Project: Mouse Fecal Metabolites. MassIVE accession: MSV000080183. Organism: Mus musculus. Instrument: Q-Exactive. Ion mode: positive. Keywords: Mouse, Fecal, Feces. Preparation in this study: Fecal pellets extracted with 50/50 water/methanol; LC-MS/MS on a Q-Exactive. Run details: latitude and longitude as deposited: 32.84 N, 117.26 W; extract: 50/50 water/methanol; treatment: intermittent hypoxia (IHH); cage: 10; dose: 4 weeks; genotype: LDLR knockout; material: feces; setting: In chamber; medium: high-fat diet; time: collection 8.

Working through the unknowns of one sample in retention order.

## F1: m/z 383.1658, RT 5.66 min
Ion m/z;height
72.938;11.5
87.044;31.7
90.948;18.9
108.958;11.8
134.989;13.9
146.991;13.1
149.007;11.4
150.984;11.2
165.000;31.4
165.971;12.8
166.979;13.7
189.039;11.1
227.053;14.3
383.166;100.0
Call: Probably not a sample metabolite as such: iron adduct ion, FeC14H35N2O4S+. Confidence 0.77.

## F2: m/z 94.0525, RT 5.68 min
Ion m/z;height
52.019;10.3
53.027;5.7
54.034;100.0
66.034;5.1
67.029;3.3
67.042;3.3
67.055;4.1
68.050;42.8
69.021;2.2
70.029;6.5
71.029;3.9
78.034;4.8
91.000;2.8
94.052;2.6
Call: By mass alone: 66.034 C4H4N+, 54.034 C3H4N+, 52.019 C3H2N+. Formula: undetermined. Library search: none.

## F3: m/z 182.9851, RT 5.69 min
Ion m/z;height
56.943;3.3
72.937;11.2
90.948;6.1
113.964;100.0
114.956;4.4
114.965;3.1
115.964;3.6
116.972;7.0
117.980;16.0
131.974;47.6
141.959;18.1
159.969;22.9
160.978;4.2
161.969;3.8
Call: Likely inorganic or metal-containing ion. Confidence 0.80.

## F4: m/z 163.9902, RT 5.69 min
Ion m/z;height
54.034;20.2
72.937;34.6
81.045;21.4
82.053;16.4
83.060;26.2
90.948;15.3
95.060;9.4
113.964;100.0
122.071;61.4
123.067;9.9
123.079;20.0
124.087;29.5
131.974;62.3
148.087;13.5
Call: Probably not a sample metabolite as such: iron adduct ion, FeC5H6N3+. A better scan would help confirm this. Confidence 0.81.

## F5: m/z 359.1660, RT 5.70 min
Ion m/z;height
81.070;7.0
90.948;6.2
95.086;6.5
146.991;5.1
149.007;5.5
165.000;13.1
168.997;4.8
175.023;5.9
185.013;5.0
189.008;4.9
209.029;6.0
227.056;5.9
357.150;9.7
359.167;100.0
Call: Probably not a sample metabolite as such: iron adduct ion, FeC17H34NOCl+. A better scan would help confirm this. Confidence 0.80.

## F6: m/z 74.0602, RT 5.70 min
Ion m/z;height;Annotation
56.050;43.3;C3H6N+ loss of H2O
57.034;2.2;C3H5O+ loss of NH3
57.045;1.9;
57.053;1.8;
58.029;2.5;C2H4NO+ loss of CH4
59.037;1.8;
74.060;100.0;C3H8NO+ (precursor)
Call: Likely formula C3H7NO ([M+H]+, ion C3H8NO+). Confidence 0.96.
Structure candidates for C3H7NO [M+H]+, most likely first: Aminoacetone, CC(=O)CN, p=0.42 | Acetone oxime, CC(C)=NO, p=0.06 | N-Methylacetamide, CNC(C)=O, p=0.03 | 3-Aminopropanal, NCCC=O, p=0.03 | other, p=0.46

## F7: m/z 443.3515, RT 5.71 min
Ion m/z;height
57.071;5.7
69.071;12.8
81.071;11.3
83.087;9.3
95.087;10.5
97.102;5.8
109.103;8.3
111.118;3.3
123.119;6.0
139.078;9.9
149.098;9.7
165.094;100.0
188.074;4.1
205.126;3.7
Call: Ion formula C29H47O3+; adduct and structure open. A better scan would help confirm this. Much of the strong signal is not assigned to this ion.

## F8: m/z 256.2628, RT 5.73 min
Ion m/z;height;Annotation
57.070;8.0;C4H9+ loss of C12H25NO
71.086;4.7;C5H11+ loss of C11H23NO
74.061;2.8;C3H8NO+ loss of C13H26
88.076;10.9;C4H10NO+ loss of C12H24
95.086;2.6;C7H11+ loss of C9H23NO
102.091;6.3;C5H12NO+ loss of C11H22
116.108;2.4;
136.089;2.6;
163.990;2.6;
189.005;2.4;
190.005;5.1;
192.002;2.3;
215.038;3.0;
256.263;100.0;C16H34NO+ (precursor)
Call: Likely Palmitamide, CCCCCCCCCCCCCCCC(N)=O or a close isomer (C16H33NO, [M+H]+). Confidence 0.76.
Structure candidates for C16H33NO [M+H]+, most likely first: Palmitamide, CCCCCCCCCCCCCCCC(N)=O, p=0.48 | other, p=0.52
